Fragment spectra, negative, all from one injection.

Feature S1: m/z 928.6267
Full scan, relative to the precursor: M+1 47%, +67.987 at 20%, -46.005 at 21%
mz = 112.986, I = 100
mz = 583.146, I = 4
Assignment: Tentative composition C48H92NNaO12P-. Another ion of the same compound would help confirm this. Estimated probability 0.55. Observed at 20.7 min. Energy setting: 30.
Peaks:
- 112.986 C2H2NaO4-

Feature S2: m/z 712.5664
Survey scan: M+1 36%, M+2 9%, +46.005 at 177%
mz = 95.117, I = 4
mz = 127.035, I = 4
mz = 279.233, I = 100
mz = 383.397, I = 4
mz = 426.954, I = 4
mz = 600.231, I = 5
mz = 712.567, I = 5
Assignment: Tentative formulas, best first: C48H74NO3- (49% of fragment height). Observed at 20.6 min. Energy setting: 30.

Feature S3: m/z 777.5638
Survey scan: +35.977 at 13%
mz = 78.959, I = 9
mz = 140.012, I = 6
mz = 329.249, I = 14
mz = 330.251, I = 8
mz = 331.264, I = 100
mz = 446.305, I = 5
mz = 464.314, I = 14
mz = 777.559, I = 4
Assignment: Lipid PE O-40:6 (C45H80NO7P, [M-H]-); chains and positions are not fixed. What was isolated is the M+1 isotope of that ion. Estimated probability 0.91. Observed at 20.5 min. Energy setting: 30.

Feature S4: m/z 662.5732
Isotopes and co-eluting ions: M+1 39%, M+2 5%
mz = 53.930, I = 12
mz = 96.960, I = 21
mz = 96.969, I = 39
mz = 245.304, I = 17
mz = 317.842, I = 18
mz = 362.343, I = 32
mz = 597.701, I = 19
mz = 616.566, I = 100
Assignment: Tentative composition C41H76NO5-. Estimated probability 0.72. Observed at 20.6 min. Energy setting: 30.
Peaks:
- 616.566 C40H74NO3- loss of CH2O2
- 362.343 C24H44NO-

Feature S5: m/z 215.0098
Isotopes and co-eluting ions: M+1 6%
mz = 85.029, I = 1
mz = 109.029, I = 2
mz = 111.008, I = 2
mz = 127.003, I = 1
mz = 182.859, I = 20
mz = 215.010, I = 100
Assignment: No annotation. Observed at 20.5 min. Energy setting: 30.

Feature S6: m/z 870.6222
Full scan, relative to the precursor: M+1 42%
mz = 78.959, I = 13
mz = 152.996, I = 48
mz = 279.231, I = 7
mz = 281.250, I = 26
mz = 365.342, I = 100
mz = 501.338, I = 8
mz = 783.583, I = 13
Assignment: Ion C48H89NO10P-, likely [M-H]- of C48H90NO10P; structure open. Likely class: Glycerophospholipids. Estimated probability 0.89. Observed at 20.7 min. Energy setting: 30.
Peaks:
- 365.342 C24H45O2-
- 152.996 C3H6O5P-
- 78.959 O3P-

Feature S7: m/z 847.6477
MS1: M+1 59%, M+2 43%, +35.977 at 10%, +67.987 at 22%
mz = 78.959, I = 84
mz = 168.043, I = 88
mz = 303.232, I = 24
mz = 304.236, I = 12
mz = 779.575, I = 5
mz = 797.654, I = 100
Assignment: Tentative composition C47H93ClN2O6P-. Estimated probability 0.55. Observed at 20.7 min. Energy setting: 30.
Peaks:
- 303.232 C20H31O2-

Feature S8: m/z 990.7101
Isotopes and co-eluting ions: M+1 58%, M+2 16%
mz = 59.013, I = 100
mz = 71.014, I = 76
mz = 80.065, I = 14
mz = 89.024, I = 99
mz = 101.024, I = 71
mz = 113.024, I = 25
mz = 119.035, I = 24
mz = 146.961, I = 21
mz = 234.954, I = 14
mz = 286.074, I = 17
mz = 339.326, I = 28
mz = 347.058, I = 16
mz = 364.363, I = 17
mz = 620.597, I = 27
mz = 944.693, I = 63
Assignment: Ion C53H100NO15-, likely [M+HCOO]- of C52H99NO13; structure open. Estimated probability 0.75. Observed at 20.6 min. Energy setting: 30.
Peaks:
- 620.597 C40H78NO3-
- 339.326 C22H43O2-
- 119.035 C4H7O4-
- 113.024 C5H5O3-
- 101.024 C4H5O3-
- 89.024 C3H5O3-
- 71.014 C3H3O2-
- 59.013 C2H3O2-

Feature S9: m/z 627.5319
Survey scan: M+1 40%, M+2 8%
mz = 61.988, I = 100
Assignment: Tentative composition C36H71N2O6-. Another ion of the same compound would help confirm this. Estimated probability 0.83. Observed at 20.6 min. Energy setting: 30.

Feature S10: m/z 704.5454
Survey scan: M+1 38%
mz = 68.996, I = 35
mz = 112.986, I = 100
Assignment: A weak lead: Cer 38:2;O2, C38H73NO3, [M+CF3COO]-. Another ion of the same compound would help confirm this. Estimated probability 0.55. Observed at 20.6 min. Energy setting: 30.
Peaks:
- 112.986 C2F3O2-
- 68.996 CF3-

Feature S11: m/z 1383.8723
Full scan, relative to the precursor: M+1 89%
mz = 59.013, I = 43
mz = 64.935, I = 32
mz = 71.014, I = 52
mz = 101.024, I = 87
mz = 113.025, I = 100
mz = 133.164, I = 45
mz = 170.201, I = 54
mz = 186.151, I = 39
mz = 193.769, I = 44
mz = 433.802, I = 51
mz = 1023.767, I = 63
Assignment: [M+HCOO]- of C68H126N2O23; a weak lead is Gb4Cer d18:1/24:0, CCCCCCCCCCCCCC=CC(O)C(COC1OC(CO)C(OC2OC(CO)C(OC3OC(CO)C(O)C(OC4OC(CO)C(O)C(O)C4NC(C)=O)C3O)C(O)C2O)C(O)C1O)NC(=O)CCCCCCCCCCCCCCCCCCCCCCC or something close to it. Estimated probability 0.51. Observed at 20.7 min. Energy setting: 30.
Chance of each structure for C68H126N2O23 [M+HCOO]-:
- Gb4Cer d18:1/24:0, CCCCCCCCCCCCCC=CC(O)C(COC1OC(CO)C(OC2OC(CO)C(OC3OC(CO)C(O)C(OC4OC(CO)C(O)C(O)C4NC(C)=O)C3O)C(O)C2O)C(O)C1O)NC(=O)CCCCCCCCCCCCCCCCCCCCCCC 0.30
- iGb4Cer d18:1/24:0, CCCCCCCCCCCCCC=CC(O)C(COC1OC(CO)C(OC2OC(CO)C(O)C(OC3OC(CO)C(O)C(OC4OC(CO)C(O)C(O)C4NC(C)=O)C3O)C2O)C(O)C1O)NC(=O)CCCCCCCCCCCCCCCCCCCCCCC 0.06
- GA1 d18:1/24:0, CCCCCCCCCCCCCC=CC(O)C(COC1OC(CO)C(OC2OC(CO)C(OC3OC(CO)C(O)C(OC4OC(CO)C(O)C(O)C4O)C3NC(C)=O)C(O)C2O)C(O)C1O)NC(=O)CCCCCCCCCCCCCCCCCCCCCCC 0.06
- Gb4Cer d18:0/24:1, CCCCCCCCC=CCCCCCCCCCCCCCC(=O)NC(COC1OC(CO)C(OC2OC(CO)C(OC3OC(CO)C(O)C(OC4OC(CO)C(O)C(O)C4NC(C)=O)C3O)C(O)C2O)C(O)C1O)C(O)CCCCCCCCCCCCCCC 0.05
- iGb4Cer d18:0/24:1, CCCCCCCCC=CCCCCCCCCCCCCCC(=O)NC(COC1OC(CO)C(OC2OC(CO)C(O)C(OC3OC(CO)C(O)C(OC4OC(CO)C(O)C(O)C4NC(C)=O)C3O)C2O)C(O)C1O)C(O)CCCCCCCCCCCCCCC 0.05
- other 0.48
Peaks:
- 1023.767 C54H107N2O15-
- 113.025 C5H5O3-
- 101.024 C4H5O3-
- 71.014 C3H3O2-
- 59.013 C2H3O2-

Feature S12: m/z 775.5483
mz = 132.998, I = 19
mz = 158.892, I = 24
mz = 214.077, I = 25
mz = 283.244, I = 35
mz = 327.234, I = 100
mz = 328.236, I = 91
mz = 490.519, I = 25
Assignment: Composition C45H77NO7P-; not identified further. What was isolated is the M+1 isotope of that ion. Observed at 20.6 min. Energy setting: 30.

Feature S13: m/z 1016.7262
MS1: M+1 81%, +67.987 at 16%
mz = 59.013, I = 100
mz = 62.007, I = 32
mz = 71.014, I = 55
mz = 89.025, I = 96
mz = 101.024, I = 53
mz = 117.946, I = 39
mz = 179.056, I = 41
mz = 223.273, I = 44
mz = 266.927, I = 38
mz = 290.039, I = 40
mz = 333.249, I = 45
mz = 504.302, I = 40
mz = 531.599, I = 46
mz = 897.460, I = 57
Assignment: A weak lead: Hex2Cer 42:2;O2, C54H101NO13, [M+HCOO]-. A better scan would help confirm this. Estimated probability 0.68. Observed at 20.6 min. Energy setting: 30.
Peaks:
- 504.302 C21H46NO12-
- 179.056 C6H11O6-
- 101.024 C4H5O3-
- 89.025 C3H5O3-
- 71.014 C3H3O2-
- 59.013 C2H3O2-

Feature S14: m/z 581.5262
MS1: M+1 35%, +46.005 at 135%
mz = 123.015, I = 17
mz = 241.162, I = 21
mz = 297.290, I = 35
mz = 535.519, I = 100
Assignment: Composition C35H69N2O4-; not identified further. Observed at 20.7 min. Energy setting: 30.

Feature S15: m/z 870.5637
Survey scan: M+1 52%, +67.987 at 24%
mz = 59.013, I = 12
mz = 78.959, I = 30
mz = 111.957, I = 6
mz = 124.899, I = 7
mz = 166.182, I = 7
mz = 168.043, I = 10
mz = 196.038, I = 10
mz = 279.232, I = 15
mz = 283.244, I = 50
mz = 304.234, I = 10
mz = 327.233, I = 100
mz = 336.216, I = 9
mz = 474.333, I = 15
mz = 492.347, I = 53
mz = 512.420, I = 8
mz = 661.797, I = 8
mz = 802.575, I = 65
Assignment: Probably PE O-42:7, C47H82NO7P, as [M-H+HCOONa]-. Another ion of the same compound would help confirm this. Estimated probability 0.89. Observed at 20.5 min. Energy setting: 30.
Peaks:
- 512.420 C28H60NNaO3P-
- 492.347 C32H46NO3-
- 474.333 C23H50NNaO5P-
- 336.216 C17H31NNaO4-
- 327.233 C22H31O2-
- 283.244 C21H31-
- 279.232 C18H31O2-
- 78.959 O3P-
- 59.013 C2H3O2-

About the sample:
Mass spectrometer: Thermo Q Exactive Orbitrap
Method: negative mode
Run type: pooled QC
Sample metadata: treatment: Control Diet; sample source: Heart; material: Heart
Project: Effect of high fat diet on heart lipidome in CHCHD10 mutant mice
